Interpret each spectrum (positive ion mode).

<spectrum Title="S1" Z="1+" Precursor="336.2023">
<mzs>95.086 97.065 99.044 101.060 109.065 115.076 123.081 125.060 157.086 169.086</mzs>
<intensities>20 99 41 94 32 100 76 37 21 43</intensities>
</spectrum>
C15H30NO7+; most likely C15H26O7 as [M+NH4]+. No structure assigned. (p = 0.89). Observed at 12.6 min.
Peak assignments: 95.086 C7H11+; 97.065 C6H9O+; 99.044 C5H7O2+; 101.060 C5H9O2+; 109.065 C7H9O+; 115.076 C6H11O2+; 125.060 C7H9O2+; 157.086 C8H13O3+; 169.086 C9H13O3+

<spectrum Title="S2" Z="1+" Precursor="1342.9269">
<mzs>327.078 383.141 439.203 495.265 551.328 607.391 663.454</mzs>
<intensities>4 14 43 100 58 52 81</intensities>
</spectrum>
Ion formula C84H130NO8P2+; adduct and structure open. Another ion of the same compound would help confirm this. Some main peaks are unassigned, so the spectrum may be mixed. Observed at 12.6 min.

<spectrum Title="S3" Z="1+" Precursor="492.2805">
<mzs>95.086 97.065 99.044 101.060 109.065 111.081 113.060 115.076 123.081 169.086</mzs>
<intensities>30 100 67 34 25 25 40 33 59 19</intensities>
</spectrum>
Tentative formulas, best first: C23H42NO10+ (score 0.83, explains 100%); C27H42NO5S+ (score 0.15, explains 100%). The first would be C23H38O10 as [M+NH4]+. If C23H42NO10+: assigned ions: 169.086 C9H13O3+, 115.076 C6H11O2+, 113.060 C6H9O2+, 111.081 C7H11O+, 109.065 C7H9O+, 101.060 C5H9O2+, 99.044 C5H7O2+, 97.065 C6H9O+, 95.086 C7H11+. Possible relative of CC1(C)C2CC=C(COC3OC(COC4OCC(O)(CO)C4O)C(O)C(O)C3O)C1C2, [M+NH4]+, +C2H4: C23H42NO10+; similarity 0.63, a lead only. Observed at 13.0 min.

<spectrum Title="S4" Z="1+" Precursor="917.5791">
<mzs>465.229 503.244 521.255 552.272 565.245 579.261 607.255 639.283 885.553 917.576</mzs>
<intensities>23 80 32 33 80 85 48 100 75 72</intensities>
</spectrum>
Best ion formula, uncertain: C56H77N4O7+. (p = 0.54). Observed at 13.0 min.
Possible structures for C56H76N4O7 [M+H]+ (probability): C=Cc1c(C)c2cc3nc(c4c5nc(cc6[nH]c(cc1[nH]2)c(C)c6CC)C(C)=C5C(=O)OC4(OC)C(=O)OC)C(CCC(=O)OCC=C(C)CCCC(C)CCCC(C)CCCC(C)C)C3C 0.19; C=Cc1c2[nH]c(c1C)C=C1N=C(C(=C(O)C(=O)OC)C3=NC(=CC4=NC(=C2)C(C)=C4CC)C(C)=C3C(=O)OC)C(CCC(=O)OCC=C(C)CCCC(C)CCCC(C)CCCC(C)C)C1C 0.04; other 0.77
Peak assignments: 552.272 C30H38N3O7+; 565.245 C33H33N4O5+; 579.261 C34H35N4O5+; 607.255 C35H35N4O6+; 639.283 C36H39N4O7+; 885.553 C55H73N4O6+ (loss of CH4O); 917.576 precursor

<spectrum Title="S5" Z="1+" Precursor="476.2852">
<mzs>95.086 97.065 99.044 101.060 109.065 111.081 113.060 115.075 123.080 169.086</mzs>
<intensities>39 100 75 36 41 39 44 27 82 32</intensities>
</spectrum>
Best ion formula, uncertain: C23H42NO9+. (p = 0.55). Observed at 13.2 min.
Peak assignments: 95.086 C7H11+; 97.065 C6H9O+; 99.044 C5H7O2+; 101.060 C5H9O2+; 109.065 C7H9O+; 111.081 C7H11O+; 113.060 C6H9O2+; 115.075 C6H11O2+; 169.086 C9H13O3+

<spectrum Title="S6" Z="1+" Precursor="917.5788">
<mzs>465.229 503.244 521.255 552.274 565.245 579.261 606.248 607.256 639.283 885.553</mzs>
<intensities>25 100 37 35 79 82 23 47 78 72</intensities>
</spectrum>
Best ion formula, uncertain: C56H77N4O7+. (p = 0.54). Observed at 12.5 min.
Possible structures for C56H76N4O7 [M+H]+ (probability): C=Cc1c(C)c2cc3nc(c4c5nc(cc6[nH]c(cc1[nH]2)c(C)c6CC)C(C)=C5C(=O)OC4(OC)C(=O)OC)C(CCC(=O)OCC=C(C)CCCC(C)CCCC(C)CCCC(C)C)C3C 0.19; C=Cc1c2[nH]c(c1C)C=C1N=C(C(=C(O)C(=O)OC)C3=NC(=CC4=NC(=C2)C(C)=C4CC)C(C)=C3C(=O)OC)C(CCC(=O)OCC=C(C)CCCC(C)CCCC(C)CCCC(C)C)C1C 0.04; other 0.77
Peak assignments: 552.274 C35H38NO5+; 565.245 C33H33N4O5+; 579.261 C34H35N4O5+; 606.248 C37H36NO7+; 607.256 C35H35N4O6+; 639.283 C36H39N4O7+; 885.553 C55H73N4O6+ (loss of CH4O)

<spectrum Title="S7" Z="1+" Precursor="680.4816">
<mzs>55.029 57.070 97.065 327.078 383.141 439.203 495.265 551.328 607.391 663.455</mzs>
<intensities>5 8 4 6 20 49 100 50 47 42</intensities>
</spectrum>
Likely Tris(2,4-di-tert-butylphenyl)phosphate, CC(C)(C)c1ccc(OP(=O)(Oc2ccc(C(C)(C)C)cc2C(C)(C)C)Oc2ccc(C(C)(C)C)cc2C(C)(C)C)c(C(C)(C)C)c1 (C42H63O4P, [M+NH4]+). (p = 0.84). Observed at 12.4 min.
Possible structures for C42H63O4P [M+NH4]+ (probability): Tris(2,4-di-tert-butylphenyl)phosphate, CC(C)(C)c1ccc(OP(=O)(Oc2ccc(C(C)(C)C)cc2C(C)(C)C)Oc2ccc(C(C)(C)C)cc2C(C)(C)C)c(C(C)(C)C)c1 0.84; other 0.16
Peak assignments: 57.070 C4H9+ (piece *C(C)(C)C); 327.078 C18H16O4P+; 383.141 C22H24O4P+; 439.203 C26H32O4P+; 495.265 C30H40O4P+; 551.328 C34H48O4P+; 607.391 C38H56O4P+ (loss of C4H11N); 663.455 C42H64O4P+ (loss of NH3)

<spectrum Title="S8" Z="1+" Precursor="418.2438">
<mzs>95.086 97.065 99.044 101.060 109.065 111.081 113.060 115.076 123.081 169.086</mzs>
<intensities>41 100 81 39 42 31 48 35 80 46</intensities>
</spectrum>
Best ion formula, uncertain: C20H36NO8+. (p = 0.80). Observed at 13.2 min.
Peak assignments: 95.086 C7H11+; 97.065 C6H9O+; 99.044 C5H7O2+; 101.060 C5H9O2+; 109.065 C7H9O+; 111.081 C7H11O+; 113.060 C6H9O2+; 115.076 C6H11O2+; 169.086 C9H13O3+

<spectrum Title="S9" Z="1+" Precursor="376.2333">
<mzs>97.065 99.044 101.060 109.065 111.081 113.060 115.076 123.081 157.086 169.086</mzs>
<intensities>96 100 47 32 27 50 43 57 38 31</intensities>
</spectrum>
Best ion formula, uncertain: C18H34NO7+. (p = 0.83). Observed at 13.0 min.
Peak assignments: 97.065 C6H9O+; 99.044 C5H7O2+; 101.060 C5H9O2+; 109.065 C7H9O+; 111.081 C7H11O+; 113.060 C6H9O2+; 115.076 C6H11O2+; 157.086 C8H13O3+; 169.086 C9H13O3+

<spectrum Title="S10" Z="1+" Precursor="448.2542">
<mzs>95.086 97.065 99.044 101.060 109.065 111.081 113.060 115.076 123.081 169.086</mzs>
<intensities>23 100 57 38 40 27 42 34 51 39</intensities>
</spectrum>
Best ion formula, uncertain: C21H38NO9+. Another ion of the same compound would help confirm this. (p = 0.70). Observed at 12.5 min.
Peak assignments: 95.086 C7H11+; 97.065 C6H9O+; 99.044 C5H7O2+; 101.060 C5H9O2+; 109.065 C7H9O+; 111.081 C7H11O+; 113.060 C6H9O2+; 115.076 C6H11O2+; 169.086 C9H13O3+

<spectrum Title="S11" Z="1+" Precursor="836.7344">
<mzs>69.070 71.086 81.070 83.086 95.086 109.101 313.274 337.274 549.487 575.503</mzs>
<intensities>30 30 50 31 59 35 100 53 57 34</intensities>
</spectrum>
C51H98NO7+; most likely C51H94O7 as [M+NH4]+. No structure assigned. Likely class: Glycerolipids. (p = 0.97). Observed at 13.1 min.
Peak assignments: 69.070 C5H9+; 71.086 C5H11+; 81.070 C6H9+; 83.086 C6H11+; 95.086 C7H11+; 109.101 C8H13+; 313.274 C19H37O3+; 337.274 C21H37O3+; 549.487 C35H65O4+; 575.503 C37H67O4+

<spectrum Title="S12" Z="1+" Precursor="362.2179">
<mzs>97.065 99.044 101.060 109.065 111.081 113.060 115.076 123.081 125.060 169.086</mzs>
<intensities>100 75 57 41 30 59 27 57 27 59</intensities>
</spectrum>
C17H32NO7+; most likely C17H28O7 as [M+NH4]+. No structure assigned. (p = 0.86). Observed at 12.5 min.
Peak assignments: 97.065 C6H9O+; 99.044 C5H7O2+; 101.060 C5H9O2+; 109.065 C7H9O+; 111.081 C7H11O+; 113.060 C6H9O2+; 115.076 C6H11O2+; 125.060 C7H9O2+; 169.086 C9H13O3+

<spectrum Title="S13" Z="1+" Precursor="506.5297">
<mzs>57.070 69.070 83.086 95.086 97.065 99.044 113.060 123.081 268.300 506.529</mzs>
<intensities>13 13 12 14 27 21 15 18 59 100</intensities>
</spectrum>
Best ion formula, uncertain: C34H68NO+. (p = 0.55). Observed at 12.4 min.
Possible structures for C34H67NO [M+H]+ (probability): N-[(Z)-octadec-9-enyl]hexadecanamide, CCCCCCCCC=CCCCCCCCCNC(=O)CCCCCCCCCCCCCCC 0.46; other 0.54
Peak assignments: 57.070 C4H9+; 69.070 C5H9+; 83.086 C6H11+; 95.086 C7H11+; 97.065 C6H9O+; 268.300 C18H38N+; 506.529 precursor

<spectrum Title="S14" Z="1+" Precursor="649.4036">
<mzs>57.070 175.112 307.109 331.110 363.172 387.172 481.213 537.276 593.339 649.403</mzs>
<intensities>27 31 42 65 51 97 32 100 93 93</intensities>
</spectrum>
Best ion formula, uncertain: C40H58O5P+. (p = 0.59). Observed at 12.7 min.
Peak assignments: 57.070 C4H9+; 175.112 C12H15O+; 307.109 C16H20O4P+; 331.110 C18H20O4P+; 363.172 C20H28O4P+; 387.172 C22H28O4P+; 481.213 C28H34O5P+; 537.276 C32H42O5P+; 593.339 C36H50O5P+ (loss of C4H8); 649.403 precursor

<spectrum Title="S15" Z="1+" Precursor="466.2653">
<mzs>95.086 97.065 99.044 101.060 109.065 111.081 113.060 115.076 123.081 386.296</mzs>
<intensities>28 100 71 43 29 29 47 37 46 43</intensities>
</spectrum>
C21H40NO10+; most likely C21H36O10 as [M+NH4]+. No structure assigned. (p = 0.90). Observed at 13.0 min.
Peak assignments: 95.086 C7H11+; 97.065 C6H9O+; 99.044 C5H7O2+; 101.060 C5H9O2+; 109.065 C7H9O+; 111.081 C7H11O+; 113.060 C6H9O2+; 115.076 C6H11O2+

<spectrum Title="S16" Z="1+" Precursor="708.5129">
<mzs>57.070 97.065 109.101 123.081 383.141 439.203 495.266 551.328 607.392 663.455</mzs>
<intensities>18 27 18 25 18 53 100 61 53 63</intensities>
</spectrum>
Losses from the precursor: C2H7N to 663.455. Low-mass fragments fit 109.101 C8H13+, 97.065 C6H9O+, 57.070 C4H9+. Observed at 12.6 min.

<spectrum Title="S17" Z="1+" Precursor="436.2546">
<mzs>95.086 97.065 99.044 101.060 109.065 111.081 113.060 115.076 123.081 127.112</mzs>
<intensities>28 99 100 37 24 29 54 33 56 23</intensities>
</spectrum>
C20H38NO9+; most likely C20H34O9 as [M+NH4]+. No structure assigned. (p = 0.85). Observed at 12.9 min.
Peak assignments: 95.086 C7H11+; 97.065 C6H9O+; 99.044 C5H7O2+; 101.060 C5H9O2+; 109.065 C7H9O+; 111.081 C7H11O+; 113.060 C6H9O2+; 115.076 C6H11O2+; 127.112 C8H15O+

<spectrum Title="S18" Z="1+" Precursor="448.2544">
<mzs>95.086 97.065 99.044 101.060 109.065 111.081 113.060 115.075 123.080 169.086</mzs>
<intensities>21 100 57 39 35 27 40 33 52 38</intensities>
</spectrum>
Best ion formula, uncertain: C21H38NO9+. Another ion of the same compound would help confirm this. (p = 0.74). Observed at 13.2 min.
Peak assignments: 95.086 C7H11+; 97.065 C6H9O+; 99.044 C5H7O2+; 101.060 C5H9O2+; 109.065 C7H9O+; 111.081 C7H11O+; 113.060 C6H9O2+; 115.075 C6H11O2+; 169.086 C9H13O3+

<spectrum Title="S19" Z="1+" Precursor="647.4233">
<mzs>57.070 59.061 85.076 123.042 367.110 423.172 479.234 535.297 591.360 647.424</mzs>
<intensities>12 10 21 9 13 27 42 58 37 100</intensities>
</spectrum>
Losses from the precursor: C4H8 to 591.360. Low-mass fragments fit 85.076 C4H9N2+, 59.061 C2H7N2+, 57.070 C4H9+. Observed at 12.5 min.

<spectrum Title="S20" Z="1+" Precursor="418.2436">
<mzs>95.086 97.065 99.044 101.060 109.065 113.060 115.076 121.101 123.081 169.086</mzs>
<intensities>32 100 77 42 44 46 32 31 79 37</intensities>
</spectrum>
Best ion formula, uncertain: C20H36NO8+. (p = 0.80). Observed at 12.6 min.
Peak assignments: 95.086 C7H11+; 97.065 C6H9O+; 99.044 C5H7O2+; 101.060 C5H9O2+; 109.065 C7H9O+; 113.060 C6H9O2+; 115.076 C6H11O2+; 169.086 C9H13O3+

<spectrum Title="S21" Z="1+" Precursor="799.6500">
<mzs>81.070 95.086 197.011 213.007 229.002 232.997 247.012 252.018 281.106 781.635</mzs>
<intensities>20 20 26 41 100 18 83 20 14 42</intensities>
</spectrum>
Low-mass fragments fit 95.086 C7H11+, 81.070 C6H9+. Observed at 12.9 min.

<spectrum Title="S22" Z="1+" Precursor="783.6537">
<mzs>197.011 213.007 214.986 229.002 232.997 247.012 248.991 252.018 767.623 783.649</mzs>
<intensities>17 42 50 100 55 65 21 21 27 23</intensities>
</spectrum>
No confident match or formula. Observed at 12.9 min.

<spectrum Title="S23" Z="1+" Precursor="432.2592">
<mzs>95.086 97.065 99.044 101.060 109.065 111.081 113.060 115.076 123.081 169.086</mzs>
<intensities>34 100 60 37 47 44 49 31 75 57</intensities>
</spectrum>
C21H38NO8+; most likely C21H34O8 as [M+NH4]+. No structure assigned. (p = 0.79). Observed at 13.2 min.
Peak assignments: 95.086 C7H11+; 97.065 C6H9O+; 99.044 C5H7O2+; 101.060 C5H9O2+; 109.065 C7H9O+; 111.081 C7H11O+; 113.060 C6H9O2+; 115.076 C6H11O2+; 169.086 C9H13O3+

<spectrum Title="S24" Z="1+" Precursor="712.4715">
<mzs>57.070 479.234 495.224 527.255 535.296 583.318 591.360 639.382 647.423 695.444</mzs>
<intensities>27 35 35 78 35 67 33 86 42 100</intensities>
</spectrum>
Losses from the precursor: NH3 to 695.444. Low-mass fragments fit 57.070 C4H9+. Observed at 12.5 min.

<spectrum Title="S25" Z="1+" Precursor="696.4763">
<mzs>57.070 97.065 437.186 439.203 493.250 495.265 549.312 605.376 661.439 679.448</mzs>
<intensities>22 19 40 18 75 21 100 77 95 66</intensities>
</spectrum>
Losses from the precursor: NH3 to 679.448, H2O + NH3 to 661.439. Low-mass fragments fit 97.065 C6H9O+, 57.070 C4H9+. Observed at 12.7 min.

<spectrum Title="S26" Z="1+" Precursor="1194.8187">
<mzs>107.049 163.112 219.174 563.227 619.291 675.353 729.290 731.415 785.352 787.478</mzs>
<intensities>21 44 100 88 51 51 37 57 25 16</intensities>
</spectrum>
Likely Antioxidant 1010, CC(C)(C)c1cc(CCC(=O)OCC(COC(=O)CCc2cc(C(C)(C)C)c(O)c(C(C)(C)C)c2)(COC(=O)CCc2cc(C(C)(C)C)c(O)c(C(C)(C)C)c2)COC(=O)CCc2cc(C(C)(C)C)c(O)c(C(C)(C)C)c2)cc(C(C)(C)C)c1O (C73H108O12, [M+NH4]+). (p = 0.85). Observed at 13.3 min.
Possible structures for C73H108O12 [M+NH4]+ (probability): Antioxidant 1010, CC(C)(C)c1cc(CCC(=O)OCC(COC(=O)CCc2cc(C(C)(C)C)c(O)c(C(C)(C)C)c2)(COC(=O)CCc2cc(C(C)(C)C)c(O)c(C(C)(C)C)c2)COC(=O)CCc2cc(C(C)(C)C)c(O)c(C(C)(C)C)c2)cc(C(C)(C)C)c1O 0.85; other 0.15
Peak assignments: 107.049 C7H7O+ hydroxybenzyl; 163.112 C11H15O+; 219.174 C15H23O+ (piece *Cc1cc(C(C)(C)C)c(O)c(C(C)(C)C)c1); 675.353 C40H51O9+; 729.290 C41H45O12+; 731.415 C44H59O9+; 785.352 C45H53O12+; 787.478 C48H67O9+

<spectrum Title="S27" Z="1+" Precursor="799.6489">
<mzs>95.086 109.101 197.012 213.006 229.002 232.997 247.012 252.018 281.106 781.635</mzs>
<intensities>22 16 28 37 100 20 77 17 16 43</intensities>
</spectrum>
Low-mass fragments fit 109.101 C8H13+, 95.086 C7H11+. Observed at 12.4 min.

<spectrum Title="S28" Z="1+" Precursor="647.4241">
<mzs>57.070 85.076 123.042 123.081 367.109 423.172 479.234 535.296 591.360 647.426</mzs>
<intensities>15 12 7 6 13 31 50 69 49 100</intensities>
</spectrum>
Losses from the precursor: C4H8 to 591.360. Low-mass fragments fit 85.076 C4H9N2+, 57.070 C4H9+. Observed at 13.2 min.

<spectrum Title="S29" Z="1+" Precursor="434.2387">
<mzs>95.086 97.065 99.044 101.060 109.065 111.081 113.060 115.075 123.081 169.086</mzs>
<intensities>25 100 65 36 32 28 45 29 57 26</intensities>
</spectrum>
Best ion formula, uncertain: C20H36NO9+. (p = 0.62). Observed at 12.5 min.
Peak assignments: 95.086 C7H11+; 97.065 C6H9O+; 99.044 C5H7O2+; 101.060 C5H9O2+; 109.065 C7H9O+; 111.081 C7H11O+; 113.060 C6H9O2+; 115.075 C6H11O2+; 169.086 C9H13O3+

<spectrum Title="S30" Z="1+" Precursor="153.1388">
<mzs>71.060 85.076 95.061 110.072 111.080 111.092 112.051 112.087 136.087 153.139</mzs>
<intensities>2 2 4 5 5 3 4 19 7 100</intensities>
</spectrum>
Best ion formula, uncertain: C9H17N2+. Observed at 13.0 min.

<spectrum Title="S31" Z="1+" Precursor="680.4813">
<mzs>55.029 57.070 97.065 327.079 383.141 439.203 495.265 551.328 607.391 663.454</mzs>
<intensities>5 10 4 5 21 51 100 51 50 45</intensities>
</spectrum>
Likely Tris(2,4-di-tert-butylphenyl)phosphate, CC(C)(C)c1ccc(OP(=O)(Oc2ccc(C(C)(C)C)cc2C(C)(C)C)Oc2ccc(C(C)(C)C)cc2C(C)(C)C)c(C(C)(C)C)c1 (C42H63O4P, [M+NH4]+). (p = 0.83). Observed at 12.8 min.
Possible structures for C42H63O4P [M+NH4]+ (probability): Tris(2,4-di-tert-butylphenyl)phosphate, CC(C)(C)c1ccc(OP(=O)(Oc2ccc(C(C)(C)C)cc2C(C)(C)C)Oc2ccc(C(C)(C)C)cc2C(C)(C)C)c(C(C)(C)C)c1 0.83; other 0.17
Peak assignments: 57.070 C4H9+ (piece *C(C)(C)C); 327.079 C18H16O4P+; 383.141 C22H24O4P+; 439.203 C26H32O4P+; 495.265 C30H40O4P+; 551.328 C34H48O4P+; 607.391 C38H56O4P+ (loss of C4H11N); 663.454 C42H64O4P+ (loss of NH3)

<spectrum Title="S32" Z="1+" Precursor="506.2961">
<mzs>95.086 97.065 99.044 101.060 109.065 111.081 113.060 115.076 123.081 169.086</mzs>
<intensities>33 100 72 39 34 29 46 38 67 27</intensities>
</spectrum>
Tentative formulas, best first: C24H44NO10+ (score 0.79, explains 100%). The first would be C24H40O10 as [M+NH4]+. If C24H44NO10+: fragments: 169.086 C9H13O3+, 115.076 C6H11O2+, 113.060 C6H9O2+, 111.081 C7H11O+, 109.065 C7H9O+, 101.060 C5H9O2+, 99.044 C5H7O2+, 97.065 C6H9O+, 95.086 C7H11+. Observed at 13.3 min.

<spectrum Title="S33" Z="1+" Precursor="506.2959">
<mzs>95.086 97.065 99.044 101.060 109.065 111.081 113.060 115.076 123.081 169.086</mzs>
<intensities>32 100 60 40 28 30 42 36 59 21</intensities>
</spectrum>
Tentative formulas, best first: C24H44NO10+ (score 0.72, explains 100%). The first would be C24H40O10 as [M+NH4]+. If C24H44NO10+: assigned ions: 169.086 C9H13O3+, 115.076 C6H11O2+, 113.060 C6H9O2+, 111.081 C7H11O+, 109.065 C7H9O+, 101.060 C5H9O2+, 99.044 C5H7O2+, 97.065 C6H9O+, 95.086 C7H11+. Observed at 12.7 min.

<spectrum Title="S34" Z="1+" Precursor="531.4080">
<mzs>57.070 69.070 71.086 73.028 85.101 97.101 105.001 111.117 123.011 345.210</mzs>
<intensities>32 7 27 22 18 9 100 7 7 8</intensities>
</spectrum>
Likely CCCCCCCCCCCCOC(=O)CCSCCC(=O)OCCCCCCC(O)CCCCC or a close isomer (C30H58O5S, [M+H]+). Likely class: Carboxylic acids and derivatives. (p = 0.86). Observed at 12.9 min.
Possible structures for C30H58O5S [M+H]+ (probability): Didodecyl 3,3'-sulphinylbispropionate, CCCCCCCCCCCCOC(=O)CC[S+]([O-])CCC(=O)OCCCCCCCCCCCC 0.30; CCCCCCCCCCCCOC(=O)CCSCCC(=O)OCCCCCCC(O)CCCCC 0.05; CCCCCCCCCCCCOC(=O)CCSCC(O)C(=O)OCCCCCCCCCCCC 0.04; CC(C)CCCCCCCCCOC(=O)CC[S+]([O-])CCC(=O)OCCCCCCCCCC(C)C (in silico) 0.03; CCCCCCCCCCCCOC(=O)CCSCCC(=O)OCCCCCCCCCCCCO (in silico) 0.03; other 0.55
Peak assignments: 57.070 C4H9+; 69.070 C5H9+; 71.086 C5H11+; 73.028 C3H5O2+; 85.101 C6H13+; 97.101 C7H13+; 105.001 C3H5O2S+; 111.117 C8H15+; 123.011 C3H7O3S+; 345.210 C18H33O4S+

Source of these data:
MS platform: Q Exactive
Sample metadata: run type: blank; method: positive mode, Q Exactive, MS2 DDA
Data set: DOM LCMS Interlab Ring Trial - Lab 2
